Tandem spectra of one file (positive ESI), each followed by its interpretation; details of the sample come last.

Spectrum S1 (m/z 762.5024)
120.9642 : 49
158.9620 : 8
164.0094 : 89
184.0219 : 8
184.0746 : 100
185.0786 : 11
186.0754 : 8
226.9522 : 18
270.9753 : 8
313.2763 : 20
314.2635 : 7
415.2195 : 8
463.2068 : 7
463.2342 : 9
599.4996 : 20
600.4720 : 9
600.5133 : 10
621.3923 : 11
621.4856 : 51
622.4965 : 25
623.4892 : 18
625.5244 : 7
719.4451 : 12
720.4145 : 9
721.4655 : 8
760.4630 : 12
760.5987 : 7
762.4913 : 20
Ion formula probably C41H74NNaO8P+. Likely class: Glycerophospholipids. Estimated probability 0.76. It comes off at 11.9 min.
Peak assignments: 621.3923: C35H58O7P+; 186.0754: C8H12NO4+; 184.0746: C12H10NO+

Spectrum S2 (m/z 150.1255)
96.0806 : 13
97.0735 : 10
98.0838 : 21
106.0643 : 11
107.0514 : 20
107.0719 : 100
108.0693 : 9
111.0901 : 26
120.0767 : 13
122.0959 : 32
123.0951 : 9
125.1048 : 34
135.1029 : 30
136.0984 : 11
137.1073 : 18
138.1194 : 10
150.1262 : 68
By mass alone: 122.0959 C8H12N+. No formula scored well. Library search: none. It comes off at 12.0 min.

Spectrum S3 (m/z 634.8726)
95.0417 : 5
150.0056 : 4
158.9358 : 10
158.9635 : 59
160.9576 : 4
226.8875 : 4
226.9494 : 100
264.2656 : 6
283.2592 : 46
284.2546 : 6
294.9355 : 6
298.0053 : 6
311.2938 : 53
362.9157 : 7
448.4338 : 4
Likely inorganic or metal-containing ion. Estimated probability 0.80. It comes off at 12.0 min.

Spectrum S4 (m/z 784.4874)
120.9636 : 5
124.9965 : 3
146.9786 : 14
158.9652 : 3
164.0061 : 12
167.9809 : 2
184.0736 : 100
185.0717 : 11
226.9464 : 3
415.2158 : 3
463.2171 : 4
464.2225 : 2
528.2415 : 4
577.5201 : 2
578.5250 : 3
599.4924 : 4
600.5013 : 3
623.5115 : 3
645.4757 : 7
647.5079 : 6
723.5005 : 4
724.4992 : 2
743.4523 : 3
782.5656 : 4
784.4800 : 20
Ion formula probably C45H71NO8P+. This spectrum alone may not be enough to confirm it. Estimated probability 0.65. It comes off at 12.0 min.

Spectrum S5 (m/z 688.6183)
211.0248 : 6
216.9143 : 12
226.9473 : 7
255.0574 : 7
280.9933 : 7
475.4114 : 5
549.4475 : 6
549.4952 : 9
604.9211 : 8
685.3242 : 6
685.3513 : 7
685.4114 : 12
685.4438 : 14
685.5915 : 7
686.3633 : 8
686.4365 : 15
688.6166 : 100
Ion formula probably C42H83NNaO4+. This ion alone may not settle the call. It comes off at 12.0 min.

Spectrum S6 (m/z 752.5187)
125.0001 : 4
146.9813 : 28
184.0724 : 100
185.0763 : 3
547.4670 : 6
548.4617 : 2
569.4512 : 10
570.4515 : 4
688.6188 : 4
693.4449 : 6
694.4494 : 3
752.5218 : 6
Ion formula probably C42H75NO8P+. Estimated probability 0.50. It comes off at 12.1 min.
Peak assignments: 752.5218: C42H75NO8P+ precursor; 693.4449: C39H66O8P+ loss of C3H9N; 547.4670: C35H63O4+; 184.0724: C5H15NO4P+

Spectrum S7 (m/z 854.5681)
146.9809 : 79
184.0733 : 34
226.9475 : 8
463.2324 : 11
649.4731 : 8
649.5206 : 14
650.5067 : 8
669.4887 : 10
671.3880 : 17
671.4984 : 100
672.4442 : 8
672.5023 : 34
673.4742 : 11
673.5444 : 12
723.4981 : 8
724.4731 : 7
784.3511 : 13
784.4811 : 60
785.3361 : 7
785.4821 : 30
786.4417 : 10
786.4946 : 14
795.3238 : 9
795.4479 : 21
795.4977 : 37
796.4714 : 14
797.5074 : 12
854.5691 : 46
Ion formula probably C48H82NNaO8P+. Estimated probability 0.58. It comes off at 12.1 min.
Peak assignments: 854.5691: C48H82NNaO8P+ precursor; 797.5074: C45H75NaO8P+ loss of C3H7N; 784.4811: C43H72NNaO8P+ loss of C5H10; 649.5206: C43H69O4+; 146.9809: C2H5NaO4P+

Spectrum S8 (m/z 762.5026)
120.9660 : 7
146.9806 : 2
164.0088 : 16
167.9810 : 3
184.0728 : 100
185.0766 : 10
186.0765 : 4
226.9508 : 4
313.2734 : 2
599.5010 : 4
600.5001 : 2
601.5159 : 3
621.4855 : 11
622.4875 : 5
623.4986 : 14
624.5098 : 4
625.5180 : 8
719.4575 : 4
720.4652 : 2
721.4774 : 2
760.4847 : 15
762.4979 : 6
Ion formula probably C41H74NNaO8P+. Likely class: Glycerophospholipids. Estimated probability 0.64. It comes off at 12.3 min.
Peak assignments: 762.4979: C41H74NNaO8P+ precursor; 719.4575: C39H69NaO8P+ loss of C2H5N; 625.5180: C39H70NaO4+

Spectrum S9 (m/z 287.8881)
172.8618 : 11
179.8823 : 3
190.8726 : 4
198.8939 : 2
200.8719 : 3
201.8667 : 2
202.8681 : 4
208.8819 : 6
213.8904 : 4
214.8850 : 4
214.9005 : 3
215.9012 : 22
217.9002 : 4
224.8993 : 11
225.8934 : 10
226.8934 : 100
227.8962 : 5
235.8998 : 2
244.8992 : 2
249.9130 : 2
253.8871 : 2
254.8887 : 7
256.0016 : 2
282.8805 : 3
Likely inorganic or metal-containing ion. Estimated probability 0.80. It comes off at 12.4 min.

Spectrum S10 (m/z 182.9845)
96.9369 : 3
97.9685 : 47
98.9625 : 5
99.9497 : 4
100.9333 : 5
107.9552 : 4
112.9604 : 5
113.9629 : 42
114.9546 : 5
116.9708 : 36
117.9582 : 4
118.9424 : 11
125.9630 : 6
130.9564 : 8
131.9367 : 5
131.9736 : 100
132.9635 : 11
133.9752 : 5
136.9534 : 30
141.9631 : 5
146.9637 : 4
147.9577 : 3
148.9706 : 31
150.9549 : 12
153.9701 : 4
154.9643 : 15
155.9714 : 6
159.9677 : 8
Likely inorganic or metal-containing ion. Estimated probability 0.80. It comes off at 12.5 min.

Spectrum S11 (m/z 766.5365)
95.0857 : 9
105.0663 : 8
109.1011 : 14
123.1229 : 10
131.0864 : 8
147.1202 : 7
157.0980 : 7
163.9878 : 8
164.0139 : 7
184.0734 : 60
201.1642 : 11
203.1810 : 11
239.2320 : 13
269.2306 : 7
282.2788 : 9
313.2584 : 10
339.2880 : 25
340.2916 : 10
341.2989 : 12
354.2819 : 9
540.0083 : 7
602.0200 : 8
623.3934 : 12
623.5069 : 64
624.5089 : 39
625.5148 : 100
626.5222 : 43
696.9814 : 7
Ion formula C43H77NO8P+; adduct and structure open. Likely class: Glycerophospholipids. Estimated probability 0.98. It comes off at 12.5 min.
Peak assignments: 626.5222: C37H73NO4P+; 624.5089: C37H71NO4P+; 339.2880: C21H39O3+; 282.2788: C18H36NO+; 201.1642: C15H21+; 131.0864: C10H11+; 109.1011: C8H13+; 95.0857: C7H11+

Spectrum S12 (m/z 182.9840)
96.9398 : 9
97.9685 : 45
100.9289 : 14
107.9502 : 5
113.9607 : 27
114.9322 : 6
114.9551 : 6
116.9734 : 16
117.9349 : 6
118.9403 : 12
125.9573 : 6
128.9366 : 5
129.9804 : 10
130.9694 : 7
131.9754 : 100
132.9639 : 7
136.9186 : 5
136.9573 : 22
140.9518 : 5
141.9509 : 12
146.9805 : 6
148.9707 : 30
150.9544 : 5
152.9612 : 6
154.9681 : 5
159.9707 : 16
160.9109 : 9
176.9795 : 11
Likely inorganic or metal-containing ion. Estimated probability 0.80. It comes off at 13.3 min.

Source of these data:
Source given for the study: animalia
MS platform: maXis
Preparation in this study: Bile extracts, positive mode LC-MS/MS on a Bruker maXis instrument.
Material: bile
Method: positive mode LC-MS/MS, maXis
Study: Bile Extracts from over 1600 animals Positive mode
